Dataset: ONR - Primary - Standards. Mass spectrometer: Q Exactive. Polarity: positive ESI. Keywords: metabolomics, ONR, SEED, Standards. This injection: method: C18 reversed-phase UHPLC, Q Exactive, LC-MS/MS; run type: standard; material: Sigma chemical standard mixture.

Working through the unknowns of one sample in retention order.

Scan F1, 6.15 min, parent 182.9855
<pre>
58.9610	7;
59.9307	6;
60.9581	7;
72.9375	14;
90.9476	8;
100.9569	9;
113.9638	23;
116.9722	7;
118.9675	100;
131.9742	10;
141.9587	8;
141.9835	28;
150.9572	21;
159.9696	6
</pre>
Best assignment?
Likely inorganic or metal-containing ion.

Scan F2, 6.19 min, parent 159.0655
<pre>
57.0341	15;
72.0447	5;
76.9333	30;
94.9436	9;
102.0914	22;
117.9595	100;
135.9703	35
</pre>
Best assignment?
Likely inorganic or metal-containing ion. A better scan would help confirm this.

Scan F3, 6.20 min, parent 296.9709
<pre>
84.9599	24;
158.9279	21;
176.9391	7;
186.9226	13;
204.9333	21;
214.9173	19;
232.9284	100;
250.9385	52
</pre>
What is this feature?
Likely inorganic or metal-containing ion.

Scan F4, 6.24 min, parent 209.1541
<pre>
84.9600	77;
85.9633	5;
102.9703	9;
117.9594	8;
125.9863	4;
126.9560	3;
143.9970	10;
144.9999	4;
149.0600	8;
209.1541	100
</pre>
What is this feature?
Likely inorganic or metal-containing ion. A better scan would help confirm this.

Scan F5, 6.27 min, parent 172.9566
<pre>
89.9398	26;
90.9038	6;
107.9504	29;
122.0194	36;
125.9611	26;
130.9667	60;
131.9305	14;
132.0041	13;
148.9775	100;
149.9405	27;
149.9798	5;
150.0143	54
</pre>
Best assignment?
Likely inorganic or metal-containing ion.

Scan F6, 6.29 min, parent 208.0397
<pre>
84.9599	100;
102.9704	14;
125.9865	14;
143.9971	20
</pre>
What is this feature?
Probably not a sample metabolite as such: calcium adduct ion, CaC7H10N3O2+.

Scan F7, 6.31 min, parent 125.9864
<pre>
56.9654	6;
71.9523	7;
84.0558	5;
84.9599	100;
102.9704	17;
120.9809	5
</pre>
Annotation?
Probably not a sample metabolite as such: calcium adduct ion, CaC3H4NO2+.

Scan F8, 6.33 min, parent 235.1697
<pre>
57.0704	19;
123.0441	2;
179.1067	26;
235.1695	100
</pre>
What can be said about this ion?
Likely 3,5-Ditert-butyl-4-hydroxybenzaldehyde, CC(C)(C)c1cc(C=O)cc(C(C)(C)C)c1O (C15H22O2, [M+H]+).
Possible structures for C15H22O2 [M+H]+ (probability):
- 3,5-Ditert-butyl-4-hydroxybenzaldehyde, CC(C)(C)c1cc(C=O)cc(C(C)(C)C)c1O 0.88
- 3,5-Di-tert-butylsalicylaldehyde, CC(C)(C)c1cc(C=O)c(O)c(C(C)(C)C)c1 0.06
- other 0.06
Peak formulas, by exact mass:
- 57.0704: C4H9+
- 123.0441: C7H7O2+
- 179.1067: C11H15O2+
- 235.1695: C15H23O2+ precursor

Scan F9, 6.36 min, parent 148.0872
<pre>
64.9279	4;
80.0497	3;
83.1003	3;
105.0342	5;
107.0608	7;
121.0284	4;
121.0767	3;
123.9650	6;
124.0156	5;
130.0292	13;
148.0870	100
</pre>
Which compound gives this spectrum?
Best ion formula, uncertain: C8H10N3+. A better scan would help confirm this.

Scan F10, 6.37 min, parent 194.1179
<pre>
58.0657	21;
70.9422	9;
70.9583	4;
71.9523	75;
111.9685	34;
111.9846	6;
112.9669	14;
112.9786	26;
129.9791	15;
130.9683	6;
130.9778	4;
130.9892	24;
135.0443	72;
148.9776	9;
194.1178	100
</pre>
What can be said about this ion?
Ion C11H16NO2+, likely [M]+ of C11H16NO2; structure open.

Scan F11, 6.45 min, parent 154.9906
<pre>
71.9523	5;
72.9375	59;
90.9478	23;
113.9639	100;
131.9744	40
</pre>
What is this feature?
Likely inorganic or metal-containing ion.

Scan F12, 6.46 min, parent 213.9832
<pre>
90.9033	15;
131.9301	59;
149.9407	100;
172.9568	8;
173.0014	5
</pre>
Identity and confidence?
Likely inorganic or metal-containing ion.

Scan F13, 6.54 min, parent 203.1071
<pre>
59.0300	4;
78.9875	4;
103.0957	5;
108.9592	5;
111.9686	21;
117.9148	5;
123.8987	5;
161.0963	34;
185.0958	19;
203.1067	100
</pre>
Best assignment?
Ion C13H15O2+, likely [M+H]+ of C13H14O2; structure open. A better scan would help confirm this.
Possible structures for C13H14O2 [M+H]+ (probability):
- CC1=CC2CC3C=C(C)C(=O)C3C2C1=O 0.12
- CC(C)=CC12C=CC1C(=O)C=CC(=O)C2 0.06
- 4,4-dimethyl-7,8-dimethylidene-3H-chromen-2-one, C=c1ccc2c(c1=C)OC(=O)CC2(C)C 0.05
- 3-[(3-methylphenyl)methylidene]pentane-2,4-dione, CC(=O)C(=Cc1cccc(C)c1)C(C)=O 0.04
- other 0.73
Peak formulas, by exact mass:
- 161.0963: C11H13O+
- 185.0958: C13H13O+
- 203.1067: C13H15O2+ precursor

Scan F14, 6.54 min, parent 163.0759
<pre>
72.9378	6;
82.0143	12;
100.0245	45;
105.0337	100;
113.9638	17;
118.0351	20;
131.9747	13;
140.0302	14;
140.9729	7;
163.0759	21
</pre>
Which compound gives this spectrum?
The ion is C10H11O2+.

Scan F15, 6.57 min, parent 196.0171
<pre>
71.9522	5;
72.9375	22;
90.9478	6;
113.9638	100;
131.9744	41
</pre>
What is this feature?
Likely inorganic or metal-containing ion.

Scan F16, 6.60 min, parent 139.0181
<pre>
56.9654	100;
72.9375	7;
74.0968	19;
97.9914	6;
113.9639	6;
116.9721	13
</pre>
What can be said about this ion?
Likely inorganic or metal-containing ion.
